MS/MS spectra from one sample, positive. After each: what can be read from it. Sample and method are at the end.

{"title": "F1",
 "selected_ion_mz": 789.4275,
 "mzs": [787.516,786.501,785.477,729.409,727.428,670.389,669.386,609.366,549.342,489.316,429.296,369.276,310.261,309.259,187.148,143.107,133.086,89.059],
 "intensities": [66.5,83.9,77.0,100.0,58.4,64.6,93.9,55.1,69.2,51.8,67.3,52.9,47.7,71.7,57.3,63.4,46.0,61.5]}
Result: Losses from the precursor: C6H12O6 to 609.366. Small ions: 143.107 C8H15O2+, 89.059 C4H9O2+. Commonly read as 89.059 (polyethylene glycol unit), though other structures fit. Formula: undetermined. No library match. Elutes at 6.5 min.

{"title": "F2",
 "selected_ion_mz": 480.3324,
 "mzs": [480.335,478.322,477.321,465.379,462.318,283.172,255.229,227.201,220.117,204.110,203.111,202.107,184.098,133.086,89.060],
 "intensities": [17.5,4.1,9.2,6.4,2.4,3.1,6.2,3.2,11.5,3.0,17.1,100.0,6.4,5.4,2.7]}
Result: Ion formula probably C27H46NO6+. Estimated probability 0.82. Elutes at 6.7 min.
Peaks:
- 480.335 C27H46NO6+ precursor
- 220.117 C9H18NO5+
- 202.107 C9H16NO4+

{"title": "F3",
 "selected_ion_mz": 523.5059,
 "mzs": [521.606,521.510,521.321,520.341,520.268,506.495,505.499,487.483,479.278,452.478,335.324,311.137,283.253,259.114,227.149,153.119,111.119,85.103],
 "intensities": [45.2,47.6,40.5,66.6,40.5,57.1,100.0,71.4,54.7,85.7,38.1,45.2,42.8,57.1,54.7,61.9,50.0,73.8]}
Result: Ion formula probably C34H67O3+. A better scan would help confirm this. Elutes at 10.4 min.

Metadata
Organism or sample type: Homo sapiens
Instrument: maXis
Study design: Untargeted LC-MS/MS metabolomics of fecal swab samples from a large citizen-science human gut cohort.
Material: feces
Extract: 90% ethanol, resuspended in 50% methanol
Study: AmericanGut3K dataset
